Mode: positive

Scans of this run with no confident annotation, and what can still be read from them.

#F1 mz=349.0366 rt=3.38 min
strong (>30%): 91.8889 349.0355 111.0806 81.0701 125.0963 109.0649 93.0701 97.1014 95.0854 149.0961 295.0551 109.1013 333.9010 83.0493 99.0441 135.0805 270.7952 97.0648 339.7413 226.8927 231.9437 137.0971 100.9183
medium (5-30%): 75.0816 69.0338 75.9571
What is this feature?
Ion formula C12H14KN4O4S+; adduct and structure open. Likely class: Benzene and substituted derivatives. This ion alone may not settle the call. Estimated probability 0.96.
Peaks: 69.0338: C4H5O+; 81.0701: C6H9+; 83.0493: C5H7O+; 93.0701: C7H9+; 95.0854: C7H11+; 97.0648: C6H9O+; 99.0441: C5H7O2+; 109.0649: C7H9O+; 109.1013: C8H13+; 111.0806: C7H11O+; 125.0963: C8H13O+; 135.0805: C9H11O+; 137.0971: C9H13O+; 149.0961: C10H13O+ (C2HKN4O3S lost); 349.0355: precursor

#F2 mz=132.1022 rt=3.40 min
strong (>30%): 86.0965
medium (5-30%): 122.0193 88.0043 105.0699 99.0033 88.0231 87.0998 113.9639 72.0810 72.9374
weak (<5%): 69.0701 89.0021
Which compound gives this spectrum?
Tentatively Leucine, CC(C)CC(N)C(=O)O or a related isomer (C6H13NO2, [M+H]+). Likely class: Carboxylic acids and derivatives. A better scan would help confirm this. Estimated probability 0.60.
Peaks: 69.0701: C5H9+ (CH5NO2 lost); 72.0810: C4H10N+ (C2H4O2 lost); 86.0965: C5H12N+ (CH2O2 lost)
Possible structures for C6H13NO2 [M+H]+ (probability): Leucine, CC(C)CC(N)C(=O)O (0.60); Isoleucine, CCC(C)C(N)C(=O)O (0.07); something else (0.33)

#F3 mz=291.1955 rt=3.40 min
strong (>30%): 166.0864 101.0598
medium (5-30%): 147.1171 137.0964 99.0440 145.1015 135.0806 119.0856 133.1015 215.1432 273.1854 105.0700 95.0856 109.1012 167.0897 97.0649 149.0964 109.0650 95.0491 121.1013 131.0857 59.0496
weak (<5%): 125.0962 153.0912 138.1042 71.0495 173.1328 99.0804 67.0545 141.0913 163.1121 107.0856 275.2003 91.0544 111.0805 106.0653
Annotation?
C18H27O3+; most likely C18H26O3 as [M+H]+. No structure assigned. Estimated probability 0.71.
Peaks: 59.0496: C3H7O+; 71.0495: C4H7O+; 95.0491: C6H7O+ (C12H20O2 lost); 95.0856: C7H11+ (C11H16O3 lost); 97.0649: C6H9O+ (C12H18O2 lost); 99.0440: C5H7O2+ (C13H20O lost); 99.0804: C6H11O+ (C12H16O2 lost); 101.0598: C5H9O2+ (C13H18O lost); 105.0700: C8H9+ (C10H18O3 lost); 109.0650: C7H9O+ (C11H18O2 lost); 109.1012: C8H13+ (C10H14O3 lost); 119.0856: C9H11+ (C9H16O3 lost); 121.1013: C9H13+ (C9H14O3 lost); 125.0962: C8H13O+ (C10H14O2 lost); 131.0857: C10H11+ (C8H16O3 lost); 133.1015: C10H13+ (C8H14O3 lost); 135.0806: C9H11O+ (C9H16O2 lost); 137.0964: C9H13O+ (C9H14O2 lost); 145.1015: C11H13+ (C7H14O3 lost); 147.1171: C11H15+ (C7H12O3 lost); 149.0964: C10H13O+ (C8H14O2 lost); 153.0912: C9H13O2+ (C9H14O lost); 173.1328: C13H17+ (C5H10O3 lost); 215.1432: C15H19O+ (C3H8O2 lost); 273.1854: C18H25O2+ (H2O lost)
